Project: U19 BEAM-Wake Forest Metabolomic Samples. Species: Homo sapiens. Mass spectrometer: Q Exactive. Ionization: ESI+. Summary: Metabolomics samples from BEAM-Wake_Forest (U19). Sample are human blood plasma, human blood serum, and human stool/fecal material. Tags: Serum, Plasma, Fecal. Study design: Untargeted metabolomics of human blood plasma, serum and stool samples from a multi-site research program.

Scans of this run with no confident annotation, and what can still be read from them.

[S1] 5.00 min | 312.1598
69.070[16][C5H9+] 86.097[11][C5H12N+ (*N1CCCCC1)] 112.076[57][C6H10NO+ (*C(=O)N1CCCCC1)] 141.070[19][C11H9+]
169.065[52][C12H9O+] 197.060[20][C13H9O2+] 199.076[22][C13H11O2+ (*C=CC=CC=Cc1ccc2c(c1)OCO2)] 227.070[100][C14H11O3+ (*C(=O)C=CC=CC=Cc1ccc2c(c1)OCO2)]
228.074[17] 312.160[23][C19H22NO3+ precursor]
Call: [M+H]+ of C19H21NO3, probably Piperettine, O=C(C=CC=CC=Cc1ccc2c(c1)OCO2)N1CCCCC1. Likely class: Benzodioxoles.
Chance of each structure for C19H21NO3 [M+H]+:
Piperettine, O=C(C=CC=CC=Cc1ccc2c(c1)OCO2)N1CCCCC1, p=0.72
not listed, p=0.28

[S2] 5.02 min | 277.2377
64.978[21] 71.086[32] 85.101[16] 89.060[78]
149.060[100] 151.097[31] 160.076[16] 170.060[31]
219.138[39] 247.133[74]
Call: The ion is C15H33O4+.

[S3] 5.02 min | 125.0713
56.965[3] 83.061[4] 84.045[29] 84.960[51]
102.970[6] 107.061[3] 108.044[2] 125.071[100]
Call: Tentative composition C6H9N2O+.
